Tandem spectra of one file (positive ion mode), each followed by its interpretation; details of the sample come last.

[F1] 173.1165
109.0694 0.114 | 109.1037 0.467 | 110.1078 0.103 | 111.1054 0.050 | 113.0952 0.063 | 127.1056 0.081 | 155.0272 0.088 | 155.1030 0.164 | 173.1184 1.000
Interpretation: Ion formula C9H17O3+; adduct and structure open. This scan alone may not settle the call. It comes off at 378 s.

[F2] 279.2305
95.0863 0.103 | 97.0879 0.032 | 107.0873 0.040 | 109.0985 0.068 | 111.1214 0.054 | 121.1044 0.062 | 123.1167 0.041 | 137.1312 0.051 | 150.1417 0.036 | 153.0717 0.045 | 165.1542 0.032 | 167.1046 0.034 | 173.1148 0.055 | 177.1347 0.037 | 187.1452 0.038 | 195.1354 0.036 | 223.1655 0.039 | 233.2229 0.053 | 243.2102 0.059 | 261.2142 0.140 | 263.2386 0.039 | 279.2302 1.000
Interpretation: Tentative composition C18H31O2+. It comes off at 387 s.

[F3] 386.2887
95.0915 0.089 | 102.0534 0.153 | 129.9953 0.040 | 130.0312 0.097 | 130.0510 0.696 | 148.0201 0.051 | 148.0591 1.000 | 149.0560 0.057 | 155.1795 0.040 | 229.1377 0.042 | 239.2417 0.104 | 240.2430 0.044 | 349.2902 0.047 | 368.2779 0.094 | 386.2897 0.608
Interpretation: Tentatively N-Palmitoyl glutamic acid, CCCCCCCCCCCCCCCC(=O)NC(CCC(=O)O)C(=O)O or a related isomer (C21H39NO5, [M+H]+). Likely class: Carboxylic acids and derivatives. It comes off at 387 s.
Candidates for C21H39NO5 [M+H]+, with the chance of each: N-Palmitoyl glutamic acid, CCCCCCCCCCCCCCCC(=O)NC(CCC(=O)O)C(=O)O (0.66); none of these (0.34)
Assigned peaks: 102.0534 C4H8NO2+; 130.0510 C5H8NO3+; 148.0591 C5H10NO4+; 155.1795 C11H23+; 368.2779 C21H38NO4+ (loss of H2O); 386.2897 precursor

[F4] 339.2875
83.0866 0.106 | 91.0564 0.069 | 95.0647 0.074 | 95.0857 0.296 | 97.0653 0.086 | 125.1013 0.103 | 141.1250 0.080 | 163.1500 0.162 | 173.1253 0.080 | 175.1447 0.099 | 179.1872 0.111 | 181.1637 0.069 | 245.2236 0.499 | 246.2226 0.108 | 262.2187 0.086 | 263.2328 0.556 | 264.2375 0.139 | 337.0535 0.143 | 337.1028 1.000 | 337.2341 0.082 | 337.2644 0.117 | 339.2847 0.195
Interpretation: Tentative composition C21H39O3+. Some main peaks are unassigned, so the spectrum may be mixed. It comes off at 390 s.

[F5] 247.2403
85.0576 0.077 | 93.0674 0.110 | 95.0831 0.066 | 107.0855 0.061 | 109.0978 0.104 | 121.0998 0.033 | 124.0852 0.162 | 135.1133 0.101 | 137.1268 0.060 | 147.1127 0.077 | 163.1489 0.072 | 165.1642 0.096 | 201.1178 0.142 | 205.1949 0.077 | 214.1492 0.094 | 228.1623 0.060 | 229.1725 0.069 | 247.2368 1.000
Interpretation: Losses from the precursor: C3H6 to 205.1949. Low-mass fragments fit 163.1489 C12H19+. It comes off at 390 s.

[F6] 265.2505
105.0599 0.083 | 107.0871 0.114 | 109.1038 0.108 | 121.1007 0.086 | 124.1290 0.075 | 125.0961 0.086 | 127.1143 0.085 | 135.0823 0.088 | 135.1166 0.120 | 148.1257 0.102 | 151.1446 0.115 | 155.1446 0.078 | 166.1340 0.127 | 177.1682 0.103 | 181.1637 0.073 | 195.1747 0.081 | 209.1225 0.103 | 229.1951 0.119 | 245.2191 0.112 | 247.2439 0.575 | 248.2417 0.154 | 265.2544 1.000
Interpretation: Tentative composition C18H33O+. It comes off at 391 s.
Assigned peaks: 107.0871 C8H11+ (loss of C10H22O); 121.1007 C9H13+ (loss of C9H20O); 125.0961 C8H13O+ (loss of C10H20); 135.1166 C10H15+ (loss of C8H18O); 155.1446 C10H19O+ (loss of C8H14); 195.1747 C13H23O+ (loss of C5H10); 247.2439 C18H31+ (loss of H2O); 265.2544 precursor

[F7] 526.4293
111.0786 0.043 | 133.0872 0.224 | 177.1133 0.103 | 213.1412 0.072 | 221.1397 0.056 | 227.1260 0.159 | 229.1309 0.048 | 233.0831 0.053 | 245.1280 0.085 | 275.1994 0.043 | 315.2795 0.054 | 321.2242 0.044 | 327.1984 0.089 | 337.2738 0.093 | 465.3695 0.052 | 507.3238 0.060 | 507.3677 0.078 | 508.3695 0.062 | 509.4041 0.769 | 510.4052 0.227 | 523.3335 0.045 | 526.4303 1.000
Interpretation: C27H60NO8+; most likely C27H56O8 as [M+NH4]+. No structure assigned. Likely class: Organooxygen compounds. This scan alone may not settle the call. It comes off at 397 s.
Candidates for C27H56O8 [M+NH4]+, with the chance of each: CCCCCCCCCCCCCOCCOCCOCCOCCOCCOCCOCCO (0.18); CC(C)CCCCCCCCCCOCCOCCOCCOCCOCCOCCOCCO (0.13); none of these (0.69)
Assigned peaks: 227.1260 C12H19O4+; 275.1994 C18H27O2+; 327.1984 C14H31O8+ (loss of C13H29N); 509.4041 C27H57O8+ (loss of NH3); 526.4303 precursor

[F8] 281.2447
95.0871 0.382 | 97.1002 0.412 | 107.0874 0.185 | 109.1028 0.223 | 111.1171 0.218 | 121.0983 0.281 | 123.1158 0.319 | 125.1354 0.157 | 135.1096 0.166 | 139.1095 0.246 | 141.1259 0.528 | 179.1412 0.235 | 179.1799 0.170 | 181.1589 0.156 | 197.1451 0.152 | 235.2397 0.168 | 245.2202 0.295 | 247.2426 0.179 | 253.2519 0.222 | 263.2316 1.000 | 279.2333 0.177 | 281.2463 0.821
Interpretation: Tentative composition C18H33O2+. It comes off at 400 s.

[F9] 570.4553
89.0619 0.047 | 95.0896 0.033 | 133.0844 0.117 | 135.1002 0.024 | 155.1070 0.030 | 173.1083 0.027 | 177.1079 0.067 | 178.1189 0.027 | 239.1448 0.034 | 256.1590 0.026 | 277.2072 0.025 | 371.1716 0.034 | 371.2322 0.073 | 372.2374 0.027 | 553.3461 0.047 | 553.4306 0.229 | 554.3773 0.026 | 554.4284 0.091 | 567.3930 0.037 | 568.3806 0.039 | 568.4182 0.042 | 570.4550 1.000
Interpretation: Tentative composition C29H64NO9+. Another ion of the same compound would help confirm this. It comes off at 400 s.
Assigned peaks: 133.0844 C6H13O3+; 135.1002 C6H15O3+; 155.1070 C9H15O2+; 239.1448 C17H19O+; 553.4306 C29H61O9+ (loss of NH3); 554.4284 C28H60NO9+ (loss of CH4); 570.4550 precursor

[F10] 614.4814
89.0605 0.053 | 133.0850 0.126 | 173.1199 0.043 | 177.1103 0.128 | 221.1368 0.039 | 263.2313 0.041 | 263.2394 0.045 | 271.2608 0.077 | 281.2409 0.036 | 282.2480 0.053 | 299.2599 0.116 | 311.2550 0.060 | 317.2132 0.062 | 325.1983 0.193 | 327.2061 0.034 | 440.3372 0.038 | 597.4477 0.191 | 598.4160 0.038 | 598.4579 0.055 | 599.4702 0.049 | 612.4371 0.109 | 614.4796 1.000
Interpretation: Tentative composition C31H68NO10+. It comes off at 404 s.
Assigned peaks: 89.0605 C4H9O2+; 133.0850 C6H13O3+; 177.1103 C8H17O4+; 221.1368 C10H21O5+; 263.2394 C18H31O+; 271.2608 C17H35O2+; 299.2599 C18H35O3+; 311.2550 C19H35O3+; 317.2132 C20H29O3+; 598.4579 C30H64NO10+ (loss of CH4); 614.4796 precursor

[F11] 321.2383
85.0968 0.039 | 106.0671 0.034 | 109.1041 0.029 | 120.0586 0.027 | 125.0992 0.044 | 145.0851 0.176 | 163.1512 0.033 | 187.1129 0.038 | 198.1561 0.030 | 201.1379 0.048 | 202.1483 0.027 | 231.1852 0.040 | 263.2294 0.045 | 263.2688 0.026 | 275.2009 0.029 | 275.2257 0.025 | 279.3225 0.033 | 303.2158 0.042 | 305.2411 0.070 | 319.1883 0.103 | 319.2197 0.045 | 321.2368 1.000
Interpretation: Tentative composition C18H34NaO3+. Another ion of the same compound would help confirm this. It comes off at 407 s.

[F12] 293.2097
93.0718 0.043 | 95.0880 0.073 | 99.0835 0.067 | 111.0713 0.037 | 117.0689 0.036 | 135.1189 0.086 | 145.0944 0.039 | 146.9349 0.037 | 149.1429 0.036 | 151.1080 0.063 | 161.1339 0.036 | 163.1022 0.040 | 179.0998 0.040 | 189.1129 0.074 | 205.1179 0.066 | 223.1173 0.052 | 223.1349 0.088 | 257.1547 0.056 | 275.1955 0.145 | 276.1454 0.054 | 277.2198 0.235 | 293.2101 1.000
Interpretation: Ion formula C18H29O3+; adduct and structure open. This scan alone may not settle the call. It comes off at 408 s.

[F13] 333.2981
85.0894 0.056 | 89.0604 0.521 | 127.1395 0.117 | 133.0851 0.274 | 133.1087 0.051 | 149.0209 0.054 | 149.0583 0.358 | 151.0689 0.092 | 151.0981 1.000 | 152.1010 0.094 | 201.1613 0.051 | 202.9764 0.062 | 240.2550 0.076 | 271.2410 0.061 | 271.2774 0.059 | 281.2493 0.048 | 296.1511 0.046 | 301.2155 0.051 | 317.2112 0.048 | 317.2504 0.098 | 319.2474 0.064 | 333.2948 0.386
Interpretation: C19H41O4+; most likely C19H40O4 as [M+H]+. No structure assigned. Likely class: Organooxygen compounds. It comes off at 408 s.
Candidates for C19H40O4 [M+H]+, with the chance of each: 2-[2-(2-tridecoxyethoxy)ethoxy]ethanol, CCCCCCCCCCCCCOCCOCCOCCO (0.40); 2-[2-[2-(2-pentyloctoxy)ethoxy]ethoxy]ethanol, CCCCCCC(CCCCC)COCCOCCOCCO (0.04); 2-[2-(2-tridecan-6-yloxyethoxy)ethoxy]ethanol, CCCCCCCC(CCCCC)OCCOCCOCCO (0.03); none of these (0.53)
Assigned peaks: 151.0981 C6H15O4+ (loss of C13H26); 281.2493 C18H33O2+ (loss of CH8O2)

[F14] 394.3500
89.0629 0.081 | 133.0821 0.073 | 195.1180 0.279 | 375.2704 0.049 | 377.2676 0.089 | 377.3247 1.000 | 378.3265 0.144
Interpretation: C21H48NO5+; most likely C21H44O5 as [M+NH4]+. No structure assigned. Likely class: Organooxygen compounds. This scan alone may not settle the call. It comes off at 408 s.
Candidates for C21H44O5 [M+NH4]+, with the chance of each: 2-[2-[2-(2-tridecoxyethoxy)ethoxy]ethoxy]ethanol, CCCCCCCCCCCCCOCCOCCOCCOCCO (0.21); 2-[2-[2-[2-(11-methyldodecoxy)ethoxy]ethoxy]ethoxy]ethanol, CC(C)CCCCCCCCCCOCCOCCOCCOCCO (0.09); CCCCCCCCCC(C)CCOCCOCCOCCOCCO (in silico) (0.03); none of these (0.67)
Assigned peaks: 377.3247 C21H45O5+ (loss of NH3)

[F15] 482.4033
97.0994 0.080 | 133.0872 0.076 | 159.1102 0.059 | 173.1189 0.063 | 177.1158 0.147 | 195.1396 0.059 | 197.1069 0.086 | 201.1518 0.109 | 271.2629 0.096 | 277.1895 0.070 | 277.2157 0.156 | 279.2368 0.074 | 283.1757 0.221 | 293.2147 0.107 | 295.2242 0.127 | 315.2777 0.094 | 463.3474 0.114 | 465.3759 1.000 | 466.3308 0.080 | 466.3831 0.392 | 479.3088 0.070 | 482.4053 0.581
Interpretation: Tentative composition C25H56NO7+. Another ion of the same compound would help confirm this. It comes off at 409 s.
Assigned peaks: 97.0994 C7H13+; 173.1189 C9H17O3+; 195.1396 C12H19O2+; 283.1757 C12H27O7+ (loss of C13H29N); 465.3759 C25H53O7+ (loss of NH3); 482.4053 precursor

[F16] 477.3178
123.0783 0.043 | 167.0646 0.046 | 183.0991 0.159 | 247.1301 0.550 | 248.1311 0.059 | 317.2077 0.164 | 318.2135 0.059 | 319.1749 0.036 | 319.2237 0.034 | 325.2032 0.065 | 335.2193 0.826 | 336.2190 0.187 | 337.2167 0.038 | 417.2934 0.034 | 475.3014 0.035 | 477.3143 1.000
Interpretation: No annotation. It comes off at 409 s.

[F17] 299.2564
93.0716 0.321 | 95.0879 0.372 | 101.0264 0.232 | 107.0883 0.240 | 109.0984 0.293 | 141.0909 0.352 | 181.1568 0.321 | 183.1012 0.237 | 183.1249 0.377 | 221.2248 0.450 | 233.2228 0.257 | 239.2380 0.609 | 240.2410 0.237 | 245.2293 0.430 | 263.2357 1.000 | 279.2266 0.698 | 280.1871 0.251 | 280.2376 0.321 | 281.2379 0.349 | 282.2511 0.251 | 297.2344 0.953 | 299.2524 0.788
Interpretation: Losses from the precursor: 2 H2O to 263.2357, C2H4O2 to 239.2380. Low-mass fragments fit 93.0716 C7H9+. It comes off at 410 s.

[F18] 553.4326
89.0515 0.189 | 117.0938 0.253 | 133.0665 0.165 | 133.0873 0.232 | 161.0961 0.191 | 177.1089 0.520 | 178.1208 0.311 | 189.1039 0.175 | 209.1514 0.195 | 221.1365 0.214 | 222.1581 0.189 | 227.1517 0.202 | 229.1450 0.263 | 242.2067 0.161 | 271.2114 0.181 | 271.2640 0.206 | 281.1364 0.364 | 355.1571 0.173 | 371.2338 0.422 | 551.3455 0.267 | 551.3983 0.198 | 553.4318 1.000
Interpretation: Tentative composition C29H61O9+. This scan alone may not settle the call. Some main peaks are unassigned, so the spectrum may be mixed. It comes off at 411 s.

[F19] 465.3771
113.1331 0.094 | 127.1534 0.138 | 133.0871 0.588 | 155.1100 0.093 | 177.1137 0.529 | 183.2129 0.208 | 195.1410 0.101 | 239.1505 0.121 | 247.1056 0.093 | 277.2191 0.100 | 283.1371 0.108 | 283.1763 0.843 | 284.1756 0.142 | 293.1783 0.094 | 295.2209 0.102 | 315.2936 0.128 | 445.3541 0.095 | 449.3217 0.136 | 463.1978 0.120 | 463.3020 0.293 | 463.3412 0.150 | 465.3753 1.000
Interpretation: Tentative composition C25H53O7+. It comes off at 412 s.
Candidates for C25H52O7 [M+H]+, with the chance of each: CCCCCCCCCCCCCOCCOCCOCCOCCOCCOCCO (0.20); CCCCCCCCC(CCCC)OCCOCCOCCOCCOCCOCCO (0.06); CCCCCCCOCCOCCOCCOCCOCCOCCOCCCCCC (0.06); CCCCCCCC(CCCCC)OCCOCCOCCOCCOCCOCCO (0.05); CCCCCCCCOCCOCCOCCOCCOCCOCCOCCCCC (0.05); none of these (0.58)
Assigned peaks: 113.1331 C8H17+; 183.2129 C13H27+; 239.1505 C10H23O6+; 283.1763 C12H27O7+ (loss of C13H26); 465.3753 precursor

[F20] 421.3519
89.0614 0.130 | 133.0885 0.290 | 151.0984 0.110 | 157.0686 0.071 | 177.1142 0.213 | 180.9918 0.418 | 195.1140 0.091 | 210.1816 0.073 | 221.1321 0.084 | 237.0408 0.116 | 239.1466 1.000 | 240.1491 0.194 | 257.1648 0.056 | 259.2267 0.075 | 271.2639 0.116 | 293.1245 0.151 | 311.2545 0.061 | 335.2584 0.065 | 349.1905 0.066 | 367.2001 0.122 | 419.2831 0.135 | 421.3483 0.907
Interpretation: C23H49O6+; most likely C23H48O6 as [M+H]+. No structure assigned. This scan alone may not settle the call. It comes off at 413 s.
Candidates for C23H48O6 [M+H]+, with the chance of each: 2-[2-[2-[2-(2-tridecoxyethoxy)ethoxy]ethoxy]ethoxy]ethanol, CCCCCCCCCCCCCOCCOCCOCCOCCOCCO (0.26); CCCCCCCCOCCOCCOCCOCCOCCOCCCCC (0.07); CCCCCCCOCCOCCOCCOCCOCCOCCCCCC (0.06); CCCCCCCC(CCCCC)OCCOCCOCCOCCOCCO (0.03); CCCCCCCCC(CCCC)OCCOCCOCCOCCOCCO (0.03); none of these (0.55)
Assigned peaks: 151.0984 C6H15O4+; 239.1466 C10H23O6+ (loss of C13H26); 259.2267 C15H31O3+ (loss of C8H18O3); 271.2639 C17H35O2+ (loss of C6H14O4); 421.3483 precursor

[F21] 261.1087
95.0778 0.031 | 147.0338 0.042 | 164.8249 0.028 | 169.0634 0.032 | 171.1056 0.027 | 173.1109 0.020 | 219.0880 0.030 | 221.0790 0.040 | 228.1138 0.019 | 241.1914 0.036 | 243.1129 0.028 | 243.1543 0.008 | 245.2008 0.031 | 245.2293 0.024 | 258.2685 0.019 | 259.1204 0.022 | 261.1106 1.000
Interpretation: Tentative composition C13H18NaO4+. Another ion of the same compound would help confirm this. It comes off at 416 s.

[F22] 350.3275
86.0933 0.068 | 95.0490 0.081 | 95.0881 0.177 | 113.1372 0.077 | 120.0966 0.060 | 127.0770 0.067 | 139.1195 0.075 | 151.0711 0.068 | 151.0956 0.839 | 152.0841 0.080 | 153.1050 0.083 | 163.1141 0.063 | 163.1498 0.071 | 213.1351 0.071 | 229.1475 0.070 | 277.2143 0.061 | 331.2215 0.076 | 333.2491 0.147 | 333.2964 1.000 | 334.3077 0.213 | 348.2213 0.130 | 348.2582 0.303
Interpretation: Tentative composition C19H44NO4+. This scan alone may not settle the call. It comes off at 416 s.

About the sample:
Species: Homo sapiens
MS platform: maXis
Run details: material: skin swab; extract: 80% methanol; treatment: decomposition of donor body outdoors; method: reverse phase C18, positive ESI, maXis II; clinical group: deceased
Data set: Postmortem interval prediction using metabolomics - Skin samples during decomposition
